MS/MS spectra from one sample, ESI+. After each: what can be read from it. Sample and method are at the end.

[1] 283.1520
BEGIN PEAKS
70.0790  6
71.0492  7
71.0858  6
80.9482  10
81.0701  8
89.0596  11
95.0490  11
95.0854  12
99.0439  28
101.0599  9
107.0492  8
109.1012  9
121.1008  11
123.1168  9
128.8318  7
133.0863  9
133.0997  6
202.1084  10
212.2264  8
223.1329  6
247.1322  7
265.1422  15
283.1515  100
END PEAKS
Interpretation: Precursor loses H2O to 265.1422, 2 H2O to 247.1322. By mass alone: 133.0863 C6H13O3+, 123.1168 C9H15+, 121.1008 C9H13+, 109.1012 C8H13+, 95.0854 C7H11+, 89.0596 C4H9O2+, 81.0701 C6H9+, 71.0858 C5H11+. Ranked ion formulas (unconfirmed): C13H24NaO5+ (score 0.37, explains 77%). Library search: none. RT = 2.6 min

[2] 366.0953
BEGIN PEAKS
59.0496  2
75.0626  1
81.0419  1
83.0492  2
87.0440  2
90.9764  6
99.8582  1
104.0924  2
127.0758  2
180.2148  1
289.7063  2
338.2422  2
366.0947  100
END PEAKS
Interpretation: Tentative composition C18H17NNaO6+. This ion alone may not settle the call. RT = 2.6 min

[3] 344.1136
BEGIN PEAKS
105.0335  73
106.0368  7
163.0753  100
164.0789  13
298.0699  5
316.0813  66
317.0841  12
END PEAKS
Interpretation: Ion C18H18NO6+, likely [M+H]+ of C18H17NO6; structure open. This scan alone may not settle the call. RT = 2.6 min.
Peak assignments: 105.0335 = C7H5O+; 163.0753 = C10H11O2+ (C8H7NO4 lost); 298.0699 = C16H12NO5+ (C2H6O lost); 316.0813 = C16H14NO6+ (C2H4 lost)

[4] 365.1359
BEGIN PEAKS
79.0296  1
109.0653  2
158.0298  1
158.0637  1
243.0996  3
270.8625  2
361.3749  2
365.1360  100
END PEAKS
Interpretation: Tentative composition C20H22NaO5+. This scan alone may not settle the call. RT = 2.6 min

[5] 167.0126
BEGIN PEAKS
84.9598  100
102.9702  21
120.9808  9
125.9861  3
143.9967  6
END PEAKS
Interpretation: Reads as calcium adduct ion (CaC5H7N2O2+). RT = 2.6 min

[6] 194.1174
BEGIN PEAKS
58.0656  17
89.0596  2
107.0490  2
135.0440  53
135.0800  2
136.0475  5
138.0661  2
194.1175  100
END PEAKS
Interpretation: Tentatively (4-carboxyphenyl)methyl-trimethylazanium, C[N+](C)(C)Cc1ccc(C(=O)O)cc1 or a related isomer (C11H16NO2, [M]+). RT = 2.6 min.
Peak assignments: 58.0656 = C3H8N+ (C8H8O2 lost); 107.0490 = C7H7O+ (C4H9NO lost); 135.0440 = C8H7O2+ (C3H9N lost); 194.1175 = C11H16NO2+ (precursor)
Ranked candidates for C11H16NO2 [M]+: 0.39 (4-carboxyphenyl)methyl-trimethylazanium, C[N+](C)(C)Cc1ccc(C(=O)O)cc1; 0.06 (3-carboxyphenyl)methyl-trimethylazanium, C[N+](C)(C)Cc1cccc(C(=O)O)c1; 0.55 not listed

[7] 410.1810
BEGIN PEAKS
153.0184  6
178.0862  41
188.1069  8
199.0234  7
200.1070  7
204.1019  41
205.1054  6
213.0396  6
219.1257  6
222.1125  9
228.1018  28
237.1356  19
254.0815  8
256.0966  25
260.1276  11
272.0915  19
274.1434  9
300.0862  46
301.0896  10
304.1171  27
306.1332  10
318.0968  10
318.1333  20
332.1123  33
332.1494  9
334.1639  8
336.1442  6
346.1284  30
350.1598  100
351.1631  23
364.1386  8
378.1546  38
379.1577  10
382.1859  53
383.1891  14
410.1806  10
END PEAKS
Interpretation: Ion C20H28NO8+, likely [M+H]+ of C20H27NO8; structure open. RT = 2.6 min.
Peak assignments: 153.0184 = C7H5O4+; 178.0862 = C10H12NO2+; 188.1069 = C12H14NO+; 199.0234 = C8H7O6+; 200.1070 = C13H14NO+; 204.1019 = C12H14NO2+; 213.0396 = C9H9O6+ (C11H19NO2 lost); 222.1125 = C12H16NO3+ (C8H12O5 lost); 228.1018 = C14H14NO2+ (C6H14O6 lost); 237.1356 = C13H19NO3+•; 260.1276 = C15H18NO3+ (C5H10O5 lost); 274.1434 = C16H20NO3+ (C4H8O5 lost); 304.1171 = C16H18NO5+ (C4H10O3 lost); 306.1332 = C16H20NO5+ (C4H8O3 lost); 318.1333 = C17H20NO5+ (C3H8O3 lost); 332.1123 = C17H18NO6+ (C3H10O2 lost); 332.1494 = C18H22NO5+ (C2H6O3 lost); 334.1639 = C18H24NO5+ (C2H4O3 lost); 336.1442 = C17H22NO6+ (C3H6O2 lost); 346.1284 = C18H20NO6+ (C2H8O2 lost); 350.1598 = C18H24NO6+ (C2H4O2 lost); 364.1386 = C18H22NO7+ (C2H6O lost); 378.1546 = C19H24NO7+ (CH4O lost); 382.1859 = C19H28NO7+ (CO lost); 410.1806 = C20H28NO8+ (precursor)

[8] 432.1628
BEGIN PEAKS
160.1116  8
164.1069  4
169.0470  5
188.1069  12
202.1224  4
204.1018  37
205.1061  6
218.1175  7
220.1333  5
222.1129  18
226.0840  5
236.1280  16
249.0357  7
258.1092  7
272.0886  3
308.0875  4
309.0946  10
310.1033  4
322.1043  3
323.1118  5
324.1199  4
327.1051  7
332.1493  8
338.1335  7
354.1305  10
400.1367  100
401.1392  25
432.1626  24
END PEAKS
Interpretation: Ion C20H27NNaO8+, likely [M+Na]+ of C20H27NO8; structure open. This ion alone may not settle the call. RT = 2.6 min.
Peak assignments: 160.1116 = C11H14N+; 164.1069 = C10H14NO+; 169.0470 = C6H10NaO4+; 188.1069 = C12H14NO+; 204.1018 = C12H14NO2+; 218.1175 = C13H16NO2+; 220.1333 = C13H18NO2+; 222.1129 = C12H16NO3+; 226.0840 = C12H13NNaO2+; 236.1280 = C13H18NO3+ (C7H9NaO5 lost); 249.0357 = C10H10NaO6+ (C10H17NO2 lost); 258.1092 = C13H17NNaO3+ (C7H10O5 lost); 309.0946 = C13H18NaO7+ (C7H9NO lost); 327.1051 = C13H20NaO8+ (C7H7N lost); 332.1493 = C18H22NO5+ (C2H5NaO3 lost); 354.1305 = C18H21NNaO5+ (C2H6O3 lost); 400.1367 = C19H23NNaO7+ (CH4O lost); 432.1626 = C20H27NNaO8+ (precursor)

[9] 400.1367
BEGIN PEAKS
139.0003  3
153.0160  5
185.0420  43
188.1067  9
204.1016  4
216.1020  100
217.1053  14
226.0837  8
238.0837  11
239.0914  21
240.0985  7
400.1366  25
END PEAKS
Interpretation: Ion C19H23NNaO7+, likely [M+Na]+ of C19H23NO7; structure open. RT = 2.6 min.
Peak assignments: 153.0160 = C5H6NaO4+; 185.0420 = C6H10NaO5+; 188.1067 = C12H14NO+; 216.1020 = C13H14NO2+ (C6H9NaO5 lost); 226.0837 = C12H13NNaO2+ (C7H10O5 lost); 238.0837 = C13H13NNaO2+ (C6H10O5 lost); 239.0914 = C12H15O5+ (C7H8NNaO2 lost); 240.0985 = C13H15NNaO2+ (C6H8O5 lost); 400.1366 = C19H23NNaO7+ (precursor)

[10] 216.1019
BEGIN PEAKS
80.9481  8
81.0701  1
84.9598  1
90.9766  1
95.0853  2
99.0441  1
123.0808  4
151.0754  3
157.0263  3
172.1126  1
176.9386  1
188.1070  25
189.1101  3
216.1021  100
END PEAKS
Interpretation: Ion C13H14NO2+, likely [M+H]+ of C13H13NO2; structure open. RT = 2.7 min.
Peak assignments: 81.0701 = C6H9+ (C7H5NO2 lost); 95.0853 = C7H11+ (C6H3NO2 lost); 123.0808 = C8H11O+ (C5H3NO lost); 151.0754 = C9H11O2+ (C4H3N lost); 188.1070 = C12H14NO+ (CO lost); 216.1021 = C13H14NO2+ (precursor)

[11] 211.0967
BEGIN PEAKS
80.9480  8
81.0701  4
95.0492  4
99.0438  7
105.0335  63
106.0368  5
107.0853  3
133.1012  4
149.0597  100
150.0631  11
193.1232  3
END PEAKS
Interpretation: Tentatively 2-(2-Hydroxyethoxy)ethyl benzoate, O=C(OCCOCCO)c1ccccc1 or a related isomer (C11H14O4, [M+H]+). Likely class: Benzene and substituted derivatives. RT = 2.7 min.
Peak assignments: 99.0438 = C5H7O2+ (C6H8O2 lost); 105.0335 = C7H5O+ (C4H10O3 lost); 133.1012 = C10H13+ (CH2O4 lost); 149.0597 = C9H9O2+ (C2H6O2 lost)
Ranked candidates for C11H14O4 [M+H]+: 0.43 2-(2-Hydroxyethoxy)ethyl benzoate, O=C(OCCOCCO)c1ccccc1; 0.57 not listed

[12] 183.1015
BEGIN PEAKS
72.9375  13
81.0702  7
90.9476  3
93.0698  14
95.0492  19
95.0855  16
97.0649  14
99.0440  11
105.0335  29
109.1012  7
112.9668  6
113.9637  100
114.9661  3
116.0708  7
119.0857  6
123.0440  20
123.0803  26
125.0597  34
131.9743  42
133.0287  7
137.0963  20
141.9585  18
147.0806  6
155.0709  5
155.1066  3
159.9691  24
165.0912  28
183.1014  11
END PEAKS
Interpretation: Ion C10H15O3+, likely [M+H]+ of C10H14O3; structure open. RT = 2.7 min.
Peak assignments: 81.0702 = C6H9+ (C4H6O3 lost); 93.0698 = C7H9+ (C3H6O3 lost); 95.0492 = C6H7O+ (C4H8O2 lost); 95.0855 = C7H11+ (C3H4O3 lost); 97.0649 = C6H9O+ (C4H6O2 lost); 99.0440 = C5H7O2+ (C5H8O lost); 105.0335 = C7H5O+ (C3H10O2 lost); 109.1012 = C8H13+ (C2H2O3 lost); 119.0857 = C9H11+ (CH2O2 + H2O lost); 123.0440 = C7H7O2+ (C3H8O lost); 123.0803 = C8H11O+ (C2H4O2 lost); 125.0597 = C7H9O2+ (C3H6O lost); 137.0963 = C9H13O+ (CH2O2 lost); 147.0806 = C10H11O+ (2 H2O lost); 155.0709 = C8H11O3+ (C2H4 lost); 165.0912 = C10H13O2+ (H2O lost); 183.1014 = C10H15O3+ (precursor)

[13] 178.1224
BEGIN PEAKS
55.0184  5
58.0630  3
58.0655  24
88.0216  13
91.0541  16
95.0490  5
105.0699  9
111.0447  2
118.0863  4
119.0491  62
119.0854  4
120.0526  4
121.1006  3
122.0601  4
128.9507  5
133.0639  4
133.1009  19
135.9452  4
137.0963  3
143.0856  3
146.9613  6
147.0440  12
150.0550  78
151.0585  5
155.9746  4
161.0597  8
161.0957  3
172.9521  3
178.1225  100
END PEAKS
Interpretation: Ion C11H16NO+, likely [M+H]+ of C11H15NO; structure open. RT = 2.7 min.
Peak assignments: 55.0184 = C3H3O+ (C8H13N lost); 58.0655 = C3H8N+ (C8H8O lost); 91.0541 = C7H7+ (C4H9NO lost); 95.0490 = C6H7O+ (C5H9N lost); 105.0699 = C8H9+ (C3H7NO lost); 119.0491 = C8H7O+ (C3H9N lost); 119.0854 = C9H11+ (C2H5NO lost); 122.0601 = C7H8NO+ (C4H8 lost); 133.0639 = C9H9O+ (C2H7N lost); 133.1009 = C10H13+ (CH3NO lost); 161.0957 = C11H13O+ (NH3 lost); 178.1225 = C11H16NO+ (precursor)

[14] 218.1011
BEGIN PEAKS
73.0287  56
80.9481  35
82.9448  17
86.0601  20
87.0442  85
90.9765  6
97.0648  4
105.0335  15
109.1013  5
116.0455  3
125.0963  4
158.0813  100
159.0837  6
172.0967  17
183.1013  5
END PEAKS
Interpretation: Ion C9H16NO5+, likely [M+H]+ of C9H15NO5; structure open. RT = 2.7 min.
Peak assignments: 73.0287 = C3H5O2+ (C6H11NO3 lost); 86.0601 = C4H8NO+ (C5H8O4 lost); 87.0442 = C4H7O2+ (C5H9NO3 lost); 105.0335 = C7H5O+ (C2H11NO4 lost); 109.1013 = C8H13+ (CH3NO5 lost); 158.0813 = C7H12NO3+ (C2H4O2 lost); 172.0967 = C8H14NO3+ (CH2O2 lost)

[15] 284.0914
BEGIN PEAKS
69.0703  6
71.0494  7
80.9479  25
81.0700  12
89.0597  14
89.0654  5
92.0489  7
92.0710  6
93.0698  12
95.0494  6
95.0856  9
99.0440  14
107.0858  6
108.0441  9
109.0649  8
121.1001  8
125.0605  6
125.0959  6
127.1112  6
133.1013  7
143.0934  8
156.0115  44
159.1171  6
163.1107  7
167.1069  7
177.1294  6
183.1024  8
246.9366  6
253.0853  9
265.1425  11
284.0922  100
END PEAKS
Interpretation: By mass alone: 159.1171 C12H15+, 133.1013 C10H13+, 125.0605 C7H9O2+, 107.0858 C8H11+, 95.0856 C7H11+, 93.0698 C7H9+, 92.0710 C3H10NO2+, 92.0489 C6H6N+, 89.0597 C4H9O2+, 81.0700 C6H9+, 69.0703 C5H9+. No formula scored well. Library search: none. RT = 2.7 min

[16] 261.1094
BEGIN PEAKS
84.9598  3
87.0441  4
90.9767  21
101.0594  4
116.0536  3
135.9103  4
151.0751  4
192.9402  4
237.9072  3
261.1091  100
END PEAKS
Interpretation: Tentative composition C13H18NaO4+. This ion alone may not settle the call. RT = 2.7 min

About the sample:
Sample origin: Homo sapiens
Instrument: Q Exactive
Run type: standard
Extract: ethanol-water (9:1)
Method: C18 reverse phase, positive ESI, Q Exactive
